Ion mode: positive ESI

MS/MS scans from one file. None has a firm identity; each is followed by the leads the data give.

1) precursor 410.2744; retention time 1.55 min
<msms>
  <peak moz="81.070" height="263" ann="C6H9+"/>
  <peak moz="83.086" height="138" ann="C6H11+"/>
  <peak moz="90.860" height="109"/>
  <peak moz="93.070" height="156" ann="C7H9+"/>
  <peak moz="95.085" height="472" ann="C7H11+"/>
  <peak moz="107.085" height="438" ann="C8H11+"/>
  <peak moz="109.101" height="176" ann="C8H13+"/>
  <peak moz="121.101" height="617" ann="C9H13+"/>
  <peak moz="177.163" height="999" ann="C13H21+"/>
  <peak moz="247.200" height="143"/>
  <peak moz="310.131" height="124"/>
  <peak moz="338.395" height="161"/>
</msms>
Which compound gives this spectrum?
[M+NH4]+ of C19H36O8; probably CC(O)CCC1C(COC2OC(CO)C(O)C(O)C2O)CC(O)CC1(C)C or a near isomer. (p = 0.75).
Possible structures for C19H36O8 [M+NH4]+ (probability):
  CC(O)CCC1C(COC2OC(CO)C(O)C(O)C2O)CC(O)CC1(C)C 13%
  iso-dihydrodendranthemoside A, CC(O)CCC1(O)C(C)CC(OC2OC(CO)C(O)C(O)C2O)CC1(C)C 3%
  none of these 84%

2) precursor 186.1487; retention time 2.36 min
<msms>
  <peak moz="57.070" height="336" ann="C4H9+ (loss of C6H11NO2)"/>
  <peak moz="70.065" height="557" ann="C4H8N+ (loss of C6H12O2)"/>
  <peak moz="71.049" height="41" ann="C4H7O+ (loss of C6H13NO)"/>
  <peak moz="84.081" height="44" ann="C5H10N+ (loss of C5H10O2)"/>
  <peak moz="88.076" height="618" ann="C4H10NO+ (loss of C6H10O)"/>
  <peak moz="126.127" height="403" ann="C8H16N+ (loss of C2H4O2)"/>
  <peak moz="144.138" height="999" ann="C8H18NO+ (loss of C2H2O)"/>
</msms>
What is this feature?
C10H20NO2+; most likely C10H19NO2 as [M+H]+. No structure assigned. (p = 0.83)

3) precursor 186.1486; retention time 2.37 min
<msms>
  <peak moz="144.138" height="999" ann="C8H18NO+ (loss of C2H2O)"/>
  <peak moz="158.952" height="33"/>
  <peak moz="186.149" height="323" ann="precursor"/>
</msms>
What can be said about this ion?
C10H20NO2+; most likely C10H19NO2 as [M+H]+. No structure assigned. (p = 0.87)

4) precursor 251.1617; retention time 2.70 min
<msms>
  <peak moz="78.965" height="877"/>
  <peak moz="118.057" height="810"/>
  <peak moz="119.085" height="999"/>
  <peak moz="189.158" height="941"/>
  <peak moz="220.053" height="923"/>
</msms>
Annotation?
The ion is C15H23O3+. This scan alone may not settle the call. Much of the strong signal is not assigned to this ion.

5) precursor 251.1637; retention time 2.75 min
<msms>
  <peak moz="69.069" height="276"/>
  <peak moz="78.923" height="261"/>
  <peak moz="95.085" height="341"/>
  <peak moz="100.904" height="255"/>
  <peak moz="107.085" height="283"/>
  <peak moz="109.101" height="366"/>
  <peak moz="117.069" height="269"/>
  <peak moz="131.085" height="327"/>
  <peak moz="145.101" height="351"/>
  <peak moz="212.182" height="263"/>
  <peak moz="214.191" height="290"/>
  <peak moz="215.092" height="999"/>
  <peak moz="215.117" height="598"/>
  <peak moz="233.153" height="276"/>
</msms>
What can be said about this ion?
Tentative composition C15H23O3+. Much of the strong signal is not assigned to this ion.

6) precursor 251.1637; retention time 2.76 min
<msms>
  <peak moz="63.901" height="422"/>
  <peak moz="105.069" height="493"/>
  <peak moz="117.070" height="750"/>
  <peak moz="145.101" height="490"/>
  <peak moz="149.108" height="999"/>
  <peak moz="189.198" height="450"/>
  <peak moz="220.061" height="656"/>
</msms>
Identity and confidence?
Tentative composition C15H23O3+. This scan alone may not settle the call. Much of the strong signal is not assigned to this ion.

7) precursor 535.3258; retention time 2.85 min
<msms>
  <peak moz="119.085" height="754" ann="C9H11+"/>
  <peak moz="133.101" height="310" ann="C10H13+"/>
  <peak moz="145.101" height="445" ann="C11H13+"/>
  <peak moz="159.116" height="452" ann="C12H15+"/>
  <peak moz="171.116" height="367" ann="C13H15+"/>
  <peak moz="173.132" height="999" ann="C13H17+"/>
  <peak moz="185.132" height="252" ann="C14H17+"/>
  <peak moz="197.132" height="355" ann="C15H17+"/>
  <peak moz="199.149" height="269"/>
  <peak moz="211.147" height="307"/>
  <peak moz="220.085" height="260"/>
  <peak moz="267.174" height="278" ann="C19H23O+"/>
  <peak moz="435.285" height="320"/>
  <peak moz="481.290" height="254"/>
</msms>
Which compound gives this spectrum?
[M+H]+ of C30H46O8, probably CC1(CO)CC(O)C2(C(=O)O)CCC34CC3(C=CC3C5(C)C(O)C(O)C(O)C(C)(CO)C5CCC34C)C2C1. Class: Prenol lipids. (p = 0.82).
Possible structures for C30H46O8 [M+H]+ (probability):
  CC1(CO)CC(O)C2(C(=O)O)CCC34CC3(C=CC3C5(C)C(O)C(O)C(O)C(C)(CO)C5CCC34C)C2C1 82%
  CC1(CO)CC(O)C2(C(=O)O)CCC34CC3(C=CC3C5(C)CC(O)C(O)C(CO)(CO)C5CCC34C)C2C1 5%
  none of these 13%

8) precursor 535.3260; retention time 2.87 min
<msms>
  <peak moz="121.101" height="644" ann="C9H13+"/>
  <peak moz="159.117" height="738" ann="C12H15+"/>
  <peak moz="173.132" height="902" ann="C13H17+"/>
  <peak moz="220.075" height="999"/>
  <peak moz="276.873" height="566"/>
</msms>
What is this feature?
The ion is C30H47O8+. This scan alone may not settle the call. (p = 0.98)

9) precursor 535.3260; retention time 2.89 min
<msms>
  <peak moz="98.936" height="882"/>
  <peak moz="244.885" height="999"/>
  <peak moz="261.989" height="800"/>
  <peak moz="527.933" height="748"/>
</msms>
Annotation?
The ion is C30H47O8+. This scan alone may not settle the call. Much of the strong signal is not assigned to this ion.

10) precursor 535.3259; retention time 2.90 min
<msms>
  <peak moz="119.086" height="999" ann="C9H11+"/>
  <peak moz="133.853" height="680"/>
  <peak moz="157.101" height="929" ann="C12H13+"/>
  <peak moz="159.117" height="971" ann="C12H15+"/>
  <peak moz="220.063" height="818"/>
  <peak moz="294.883" height="756"/>
</msms>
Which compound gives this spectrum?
Tentatively CC1(CO)CC(O)C2(C(=O)O)CCC34CC3(C=CC3C5(C)C(O)C(O)C(O)C(C)(CO)C5CCC34C)C2C1 (C30H46O8, [M+H]+). Class: Prenol lipids. This scan alone may not settle the call. (p = 0.52).
Possible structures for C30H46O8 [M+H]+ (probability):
  CC1(CO)CC(O)C2(C(=O)O)CCC34CC3(C=CC3C5(C)C(O)C(O)C(O)C(C)(CO)C5CCC34C)C2C1 52%
  CC1(CO)CC(O)C2(C(=O)O)CCC34CC3(C=CC3C5(C)CC(O)C(O)C(CO)(CO)C5CCC34C)C2C1 4%
  none of these 44%

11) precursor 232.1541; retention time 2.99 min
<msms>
  <peak moz="55.054" height="58" ann="C4H7+ (loss of C7H15NO4)"/>
  <peak moz="73.065" height="69" ann="C4H9O+ (loss of C7H13NO3)"/>
  <peak moz="86.096" height="999" ann="C5H12N+ (loss of C6H10O4)"/>
</msms>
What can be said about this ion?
Tentative composition C11H22NO4+. Class: Carboxylic acids and derivatives. (p = 0.81)

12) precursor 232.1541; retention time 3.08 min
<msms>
  <peak moz="55.055" height="65" ann="C4H7+ (loss of C7H15NO4)"/>
  <peak moz="72.081" height="28"/>
  <peak moz="73.065" height="89" ann="C4H9O+ (loss of C7H13NO3)"/>
  <peak moz="79.021" height="69"/>
  <peak moz="86.096" height="999" ann="C5H12N+ (loss of C6H10O4)"/>
  <peak moz="220.051" height="20"/>
</msms>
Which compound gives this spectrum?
Tentative composition C11H22NO4+. Class: Carboxylic acids and derivatives. (p = 0.71)

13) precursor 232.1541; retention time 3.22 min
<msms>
  <peak moz="72.081" height="43" ann="C4H10N+ (loss of C7H12O4)"/>
  <peak moz="79.021" height="38"/>
  <peak moz="86.096" height="999" ann="C5H12N+ (loss of C6H10O4)"/>
  <peak moz="132.102" height="66" ann="C6H14NO2+ (loss of C5H8O2)"/>
  <peak moz="146.946" height="186"/>
  <peak moz="220.056" height="43"/>
</msms>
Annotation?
The ion is C11H22NO4+. Class: Carboxylic acids and derivatives. This scan alone may not settle the call. (p = 0.98)

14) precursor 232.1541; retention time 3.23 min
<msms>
  <peak moz="79.021" height="235"/>
  <peak moz="86.096" height="999" ann="C5H12N+ (loss of C6H10O4)"/>
  <peak moz="146.947" height="76"/>
  <peak moz="166.212" height="46"/>
  <peak moz="220.062" height="62"/>
</msms>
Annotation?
Tentative composition C11H22NO4+. Class: Carboxylic acids and derivatives. (p = 0.73)

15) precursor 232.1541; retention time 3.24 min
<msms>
  <peak moz="79.021" height="61"/>
  <peak moz="79.894" height="32"/>
  <peak moz="86.096" height="999" ann="C5H12N+ (loss of C6H10O4)"/>
  <peak moz="132.101" height="121" ann="C6H14NO2+ (loss of C5H8O2)"/>
  <peak moz="146.946" height="176"/>
  <peak moz="157.022" height="27"/>
  <peak moz="165.880" height="30"/>
</msms>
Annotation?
Tentative composition C11H22NO4+. Class: Carboxylic acids and derivatives. (p = 0.72)

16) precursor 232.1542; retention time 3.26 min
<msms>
  <peak moz="73.065" height="84" ann="C4H9O+ (loss of C7H13NO3)"/>
  <peak moz="79.021" height="224"/>
  <peak moz="86.096" height="999" ann="C5H12N+ (loss of C6H10O4)"/>
  <peak moz="91.100" height="52"/>
  <peak moz="146.886" height="54"/>
  <peak moz="220.042" height="55"/>
  <peak moz="220.064" height="89"/>
</msms>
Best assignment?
Tentative composition C11H22NO4+. Class: Carboxylic acids and derivatives. (p = 0.71)

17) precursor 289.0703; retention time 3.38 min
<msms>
  <peak moz="153.018" height="999" ann="C7H5O4+ (loss of C8H8O2)"/>
  <peak moz="271.059" height="35"/>
</msms>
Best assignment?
C15H13O6+; most likely C15H12O6 as [M+H]+. No structure assigned. (p = 0.85).
Possible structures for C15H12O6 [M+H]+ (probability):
  O=C1CC(c2c(O)cccc2O)Oc2cc(O)cc(O)c21 10%
  steppogenin, O=C1CC(c2ccc(O)cc2O)Oc2cc(O)cc(O)c21 7%
  none of these 83%

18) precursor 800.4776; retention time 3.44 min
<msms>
  <peak moz="147.117" height="359" ann="C11H15+"/>
  <peak moz="149.133" height="927" ann="C11H17+"/>
  <peak moz="159.117" height="321" ann="C12H15+"/>
  <peak moz="161.132" height="640" ann="C12H17+"/>
  <peak moz="175.148" height="525" ann="C13H19+"/>
  <peak moz="177.164" height="326" ann="C13H21+"/>
  <peak moz="187.148" height="477" ann="C14H19+"/>
  <peak moz="189.164" height="999" ann="C14H21+"/>
  <peak moz="201.164" height="620" ann="C15H21+"/>
  <peak moz="203.179" height="458" ann="C15H23+"/>
  <peak moz="205.159" height="419" ann="C14H21O+"/>
  <peak moz="207.174" height="434" ann="C14H23O+"/>
  <peak moz="219.175" height="406" ann="C15H23O+"/>
  <peak moz="407.330" height="395" ann="C29H43O+"/>
</msms>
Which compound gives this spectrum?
[M+NH4]+ of C41H66O14; probably 3-Ara-28-Glc-Bayogenin, CC1(C)CCC2(C(=O)OC3OC(CO)C(O)C(O)C3O)CCC3(C)C(=CCC4C5(C)CC(O)C(OC6OCC(O)C(O)C6O)C(C)(CO)C5CCC43C)C2C1 or a near isomer. Class: Prenol lipids. (p = 0.90)

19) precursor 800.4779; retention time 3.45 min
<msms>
  <peak moz="67.054" height="452" ann="C5H7+"/>
  <peak moz="81.070" height="784" ann="C6H9+"/>
  <peak moz="93.070" height="711" ann="C7H9+"/>
  <peak moz="95.085" height="741" ann="C7H11+"/>
  <peak moz="105.070" height="999" ann="C8H9+"/>
  <peak moz="107.086" height="802" ann="C8H11+"/>
  <peak moz="109.101" height="430" ann="C8H13+"/>
  <peak moz="119.085" height="896" ann="C9H11+"/>
  <peak moz="121.101" height="394" ann="C9H13+"/>
  <peak moz="133.101" height="792" ann="C10H13+"/>
  <peak moz="145.102" height="731" ann="C11H13+"/>
  <peak moz="147.116" height="520" ann="C11H15+"/>
  <peak moz="159.117" height="395" ann="C12H15+"/>
  <peak moz="161.132" height="429" ann="C12H17+"/>
</msms>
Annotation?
C41H70NO14+; most likely C41H66O14 as [M+NH4]+. No structure assigned. Class: Prenol lipids. (p = 0.89)

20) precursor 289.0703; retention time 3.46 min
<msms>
  <peak moz="153.018" height="999" ann="C7H5O4+ (loss of C8H8O2)"/>
  <peak moz="271.061" height="33"/>
</msms>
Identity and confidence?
C15H13O6+; most likely C15H12O6 as [M+H]+. No structure assigned. (p = 0.85).
Possible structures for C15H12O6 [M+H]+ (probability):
  O=C1CC(c2c(O)cccc2O)Oc2cc(O)cc(O)c21 10%
  steppogenin, O=C1CC(c2ccc(O)cc2O)Oc2cc(O)cc(O)c21 7%
  none of these 83%

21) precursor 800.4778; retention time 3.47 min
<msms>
  <peak moz="67.054" height="306" ann="C5H7+"/>
  <peak moz="81.070" height="541" ann="C6H9+"/>
  <peak moz="91.055" height="220" ann="C7H7+"/>
  <peak moz="93.070" height="268" ann="C7H9+"/>
  <peak moz="95.086" height="839" ann="C7H11+"/>
  <peak moz="105.070" height="999" ann="C8H9+"/>
  <peak moz="107.086" height="658" ann="C8H11+"/>
  <peak moz="119.085" height="790" ann="C9H11+"/>
  <peak moz="121.101" height="261" ann="C9H13+"/>
  <peak moz="131.086" height="563" ann="C10H11+"/>
  <peak moz="133.101" height="474" ann="C10H13+"/>
  <peak moz="145.101" height="294" ann="C11H13+"/>
  <peak moz="147.117" height="584" ann="C11H15+"/>
  <peak moz="159.117" height="252" ann="C12H15+"/>
</msms>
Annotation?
C41H70NO14+; most likely C41H66O14 as [M+NH4]+. No structure assigned. Class: Prenol lipids. (p = 0.90)

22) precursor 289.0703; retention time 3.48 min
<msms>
  <peak moz="153.018" height="999" ann="C7H5O4+ (loss of C8H8O2)"/>
</msms>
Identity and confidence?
Tentative composition C15H13O6+. (p = 0.59).
Possible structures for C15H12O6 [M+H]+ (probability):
  steppogenin, O=C1CC(c2ccc(O)cc2O)Oc2cc(O)cc(O)c21 12%
  Dihydrokaempferol, O=C1c2c(O)cc(O)cc2OC(c2ccc(O)cc2)C1O 3%
  none of these 85%

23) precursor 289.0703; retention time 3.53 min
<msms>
  <peak moz="153.018" height="999" ann="C7H5O4+ (loss of C8H8O2)"/>
</msms>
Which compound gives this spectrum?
Tentative composition C15H13O6+. (p = 0.68).
Possible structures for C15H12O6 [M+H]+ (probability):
  steppogenin, O=C1CC(c2ccc(O)cc2O)Oc2cc(O)cc(O)c21 35%
  2-hydroxynaringenin, O=C1CC(O)(c2ccc(O)cc2)Oc2cc(O)cc(O)c21 3%
  none of these 62%

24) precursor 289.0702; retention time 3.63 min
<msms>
  <peak moz="153.018" height="999" ann="C7H5O4+ (loss of C8H8O2)"/>
  <peak moz="206.784" height="22"/>
  <peak moz="220.049" height="29"/>
</msms>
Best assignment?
Tentative composition C15H13O6+. (p = 0.65).
Possible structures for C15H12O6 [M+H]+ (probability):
  steppogenin, O=C1CC(c2ccc(O)cc2O)Oc2cc(O)cc(O)c21 27%
  none of these 73%

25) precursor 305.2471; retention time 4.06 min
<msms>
  <peak moz="67.054" height="349" ann="C5H7+"/>
  <peak moz="79.054" height="341" ann="C6H7+"/>
  <peak moz="79.083" height="198"/>
  <peak moz="81.070" height="999" ann="C6H9+"/>
  <peak moz="91.054" height="312" ann="C7H7+"/>
  <peak moz="93.070" height="388" ann="C7H9+"/>
  <peak moz="95.086" height="396" ann="C7H11+"/>
  <peak moz="105.070" height="322" ann="C8H9+"/>
  <peak moz="107.085" height="317" ann="C8H11+ (loss of C12H22O2)"/>
  <peak moz="220.068" height="219"/>
  <peak moz="303.239" height="215"/>
</msms>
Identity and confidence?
Tentatively Epimetendiol, CC12C=CC(O)CC1CCC1C2CCC2(C)C1CCC2(C)O (C20H32O2, [M+H]+). Class: Steroids and steroid derivatives. (p = 0.51).
Possible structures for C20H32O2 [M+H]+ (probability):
  Epimetendiol, CC12C=CC(O)CC1CCC1C2CCC2(C)C1CCC2(C)O 51%
  Drostanolone, CC1CC2(C)C(CCC3C4CCC(O)C4(C)CCC32)CC1=O 5%
  CC1(O)CCC2C3CCC4(O)C=CCCC4(C)C3CCC21C 5%
  CC12CCC(O)C=C1CCC1C2CCC2(C)C(CO)CCC12 3%
  none of these 36%

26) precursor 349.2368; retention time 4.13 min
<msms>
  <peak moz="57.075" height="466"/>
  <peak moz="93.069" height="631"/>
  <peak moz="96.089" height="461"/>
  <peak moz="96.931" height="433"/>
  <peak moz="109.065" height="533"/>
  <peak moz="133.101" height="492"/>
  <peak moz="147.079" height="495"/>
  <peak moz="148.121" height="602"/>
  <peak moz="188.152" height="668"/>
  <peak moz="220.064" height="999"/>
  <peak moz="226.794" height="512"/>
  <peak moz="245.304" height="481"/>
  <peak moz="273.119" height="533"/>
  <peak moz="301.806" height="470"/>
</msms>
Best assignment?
The ion is C21H33O4+. This scan alone may not settle the call. Much of the strong signal is not assigned to this ion.

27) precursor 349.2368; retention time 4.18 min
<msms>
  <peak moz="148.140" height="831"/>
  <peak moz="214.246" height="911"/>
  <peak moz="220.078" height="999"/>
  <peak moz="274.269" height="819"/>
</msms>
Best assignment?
The ion is C21H33O4+. This scan alone may not settle the call. Much of the strong signal is not assigned to this ion.

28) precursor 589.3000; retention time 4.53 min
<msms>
  <peak moz="57.034" height="129" ann="C3H5O+"/>
  <peak moz="71.049" height="752" ann="C4H7O+"/>
  <peak moz="83.049" height="91" ann="C5H7O+"/>
  <peak moz="85.028" height="999" ann="C4H5O2+"/>
  <peak moz="105.070" height="141" ann="C8H9+"/>
  <peak moz="129.054" height="177" ann="C6H9O3+"/>
  <peak moz="131.085" height="92" ann="C10H11+"/>
  <peak moz="157.101" height="98" ann="C12H13+"/>
  <peak moz="214.875" height="94"/>
  <peak moz="225.163" height="178" ann="C17H21+"/>
  <peak moz="251.178" height="101"/>
  <peak moz="347.200" height="374" ann="C24H27O2+"/>
  <peak moz="365.209" height="186"/>
  <peak moz="383.220" height="88"/>
</msms>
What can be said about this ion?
Tentatively CC(=O)OC1CC2C(CCC3=CC(OC4OC(C)C(O)C(O)C4O)CCC32C)C2(O)CCC(c3ccc(=O)oc3)C12C or a related isomer (C32H44O10, [M+H]+). Class: Steroids and steroid derivatives. (p = 0.51)

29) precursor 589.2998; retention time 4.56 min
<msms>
  <peak moz="57.034" height="153" ann="C3H5O+"/>
  <peak moz="71.049" height="872" ann="C4H7O+"/>
  <peak moz="81.070" height="113" ann="C6H9+"/>
  <peak moz="85.028" height="999" ann="C4H5O2+"/>
  <peak moz="105.070" height="178" ann="C8H9+"/>
  <peak moz="129.054" height="180" ann="C6H9O3+"/>
  <peak moz="145.101" height="132" ann="C11H13+"/>
  <peak moz="157.101" height="67" ann="C12H13+"/>
  <peak moz="214.865" height="163"/>
  <peak moz="214.892" height="99"/>
  <peak moz="225.163" height="171" ann="C17H21+"/>
  <peak moz="251.178" height="120"/>
  <peak moz="347.201" height="411" ann="C24H27O2+"/>
  <peak moz="365.211" height="226" ann="C24H29O3+"/>
</msms>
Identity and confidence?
Tentatively CC(=O)OC1CC2C(CCC3=CC(OC4OC(C)C(O)C(O)C4O)CCC32C)C2(O)CCC(c3ccc(=O)oc3)C12C or a related isomer (C32H44O10, [M+H]+). Class: Steroids and steroid derivatives. (p = 0.51)
